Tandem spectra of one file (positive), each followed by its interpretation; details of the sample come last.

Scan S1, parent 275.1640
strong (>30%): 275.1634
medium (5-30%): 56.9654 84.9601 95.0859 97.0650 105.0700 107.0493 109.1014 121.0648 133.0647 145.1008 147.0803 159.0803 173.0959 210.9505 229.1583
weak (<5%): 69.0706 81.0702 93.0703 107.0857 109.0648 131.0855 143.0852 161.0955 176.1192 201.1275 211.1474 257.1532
[M+H]+ of C17H22O3; best candidate, uncertain: Podocarpic acid, CC1(C(=O)O)CCCC2(C)c3cc(O)ccc3CCC12. Elutes at 285 s.
Fragment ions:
m/z 69.0706 C5H9+
m/z 81.0702 C6H9+
m/z 93.0703 C7H9+
m/z 95.0859 C7H11+
m/z 97.0650 C6H9O+
m/z 105.0700 C8H9+
m/z 107.0493 C7H7O+
m/z 107.0857 C8H11+
m/z 109.0648 C7H9O+
m/z 109.1014 C8H13+
m/z 121.0648 C8H9O+
m/z 131.0855 C10H11+
m/z 133.0647 C9H9O+
m/z 143.0852 C11H11+
m/z 145.1008 C11H13+
m/z 147.0803 C10H11O+
m/z 159.0803 C11H11O+
m/z 161.0955 C11H13O+
m/z 173.0959 C12H13O+
m/z 176.1192 C12H16O+•
m/z 201.1275 C14H17O+ (C3H6O2 lost)
m/z 211.1474 C16H19+ (CH2O2 + H2O lost)
m/z 229.1583 C16H21O+ (CH2O2 lost)
m/z 257.1532 C17H21O2+ (H2O lost)
m/z 275.1634 C17H23O3+ precursor
Possible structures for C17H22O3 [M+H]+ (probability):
Podocarpic acid, CC1(C(=O)O)CCCC2(C)c3cc(O)ccc3CCC12: 0.53
13-Hydroxy-8,11,13-podocarpatrien-18-oic acid, CC1(C(=O)O)CCCC2(C)c3ccc(O)cc3CCC12: 0.16
not listed: 0.31

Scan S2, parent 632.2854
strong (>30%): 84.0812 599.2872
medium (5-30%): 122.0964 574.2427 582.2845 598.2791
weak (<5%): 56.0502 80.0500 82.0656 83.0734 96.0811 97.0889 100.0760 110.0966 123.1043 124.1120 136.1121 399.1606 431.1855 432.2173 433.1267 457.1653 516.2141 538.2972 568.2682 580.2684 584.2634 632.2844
Low-mass fragments fit 122.0964 C8H12N+, 84.0812 C5H10N+. Commonly read as 84.0812 (lysine or pipecolate immonium), though other structures fit. Candidate ion formulas, none certain: C36H42NO9+ (score 0.45, explains 100%). Elutes at 287 s.

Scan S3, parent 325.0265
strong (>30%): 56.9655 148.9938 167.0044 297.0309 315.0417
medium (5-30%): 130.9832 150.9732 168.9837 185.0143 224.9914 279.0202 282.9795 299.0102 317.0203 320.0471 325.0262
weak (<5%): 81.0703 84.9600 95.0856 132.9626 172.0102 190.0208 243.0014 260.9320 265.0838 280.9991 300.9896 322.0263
Reads as calcium adduct ion (CaC9H17O8S+). Elutes at 290 s.

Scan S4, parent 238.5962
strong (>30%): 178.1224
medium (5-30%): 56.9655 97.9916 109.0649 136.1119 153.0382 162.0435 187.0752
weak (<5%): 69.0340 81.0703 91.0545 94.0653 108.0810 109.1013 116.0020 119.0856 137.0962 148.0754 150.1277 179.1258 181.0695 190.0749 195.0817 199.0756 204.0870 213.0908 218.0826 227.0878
No annotation. Elutes at 293 s.

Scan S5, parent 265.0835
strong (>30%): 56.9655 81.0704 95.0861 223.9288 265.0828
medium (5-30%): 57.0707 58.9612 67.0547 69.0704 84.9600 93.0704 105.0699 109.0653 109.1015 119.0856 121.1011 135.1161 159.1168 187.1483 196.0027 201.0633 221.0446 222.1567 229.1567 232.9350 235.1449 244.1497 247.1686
Composition C15H14NaO3+; not identified further. This ion alone may not settle the call. Elutes at 300 s.

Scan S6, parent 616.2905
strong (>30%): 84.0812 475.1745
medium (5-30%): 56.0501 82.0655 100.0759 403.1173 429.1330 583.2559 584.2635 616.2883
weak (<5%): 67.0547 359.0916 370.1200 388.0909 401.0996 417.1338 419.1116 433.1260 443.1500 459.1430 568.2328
Neutral losses: CH4O to 584.2635. Low-mass fragments fit 100.0759 C5H10NO+, 84.0812 C5H10N+, 82.0655 C5H8N+, 56.0501 C3H6N+. Commonly read as 84.0812 (lysine or pipecolate immonium), though other structures fit. Candidate ion formulas, none certain: C36H42NO8+ (score 0.45, explains 94%). Elutes at 304 s.

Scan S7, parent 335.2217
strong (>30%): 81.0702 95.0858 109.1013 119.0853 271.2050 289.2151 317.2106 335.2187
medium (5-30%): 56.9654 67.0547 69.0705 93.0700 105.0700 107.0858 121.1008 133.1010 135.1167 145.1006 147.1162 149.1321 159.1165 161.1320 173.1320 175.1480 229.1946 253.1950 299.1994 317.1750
Neutral losses: H2O to 317.2106, CH2O2 + H2O to 271.2050. Low-mass fragments fit 173.1320 C13H17+, 161.1320 C12H17+, 159.1165 C12H15+, 149.1321 C11H17+, 135.1167 C10H15+, 133.1010 C10H13+, 121.1008 C9H13+, 119.0853 C9H11+, 109.1013 C8H13+, 107.0858 C8H11+, 105.0700 C8H9+, 95.0858 C7H11+, 93.0700 C7H9+, 81.0702 C6H9+, 69.0705 C5H9+, 67.0547 C5H7+. Elutes at 305 s.

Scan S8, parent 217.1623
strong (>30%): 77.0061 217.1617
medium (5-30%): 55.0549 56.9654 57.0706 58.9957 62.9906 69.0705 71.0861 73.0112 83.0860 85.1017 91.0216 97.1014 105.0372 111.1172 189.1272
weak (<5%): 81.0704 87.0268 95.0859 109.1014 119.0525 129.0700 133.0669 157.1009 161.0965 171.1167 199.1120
C12H25OS+; most likely C12H24OS as [M+H]+. No structure assigned. Elutes at 307 s.
Fragment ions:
m/z 55.0549 C4H7+
m/z 57.0706 C4H9+
m/z 58.9957 C2H3S+
m/z 62.9906 CH3OS+
m/z 69.0705 C5H9+
m/z 71.0861 C5H11+
m/z 73.0112 C3H5S+
m/z 77.0061 C2H5OS+
m/z 81.0704 C6H9+
m/z 83.0860 C6H11+
m/z 85.1017 C6H13+
m/z 87.0268 C4H7S+
m/z 91.0216 C3H7OS+
m/z 97.1014 C7H13+
m/z 105.0372 C4H9OS+
m/z 111.1172 C8H15+
m/z 119.0525 C5H11OS+ (C7H14 lost)
m/z 217.1617 C12H25OS+ precursor

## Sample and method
Acquired on: Q Exactive Plus
Material: backyard soil
Method: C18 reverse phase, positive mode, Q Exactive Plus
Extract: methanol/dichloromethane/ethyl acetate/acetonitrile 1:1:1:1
Setting: city: Ladera Ranch
State: CA
Title: Universtiy of Oklahoma USA soils 2019
Keywords: soil, citizen science
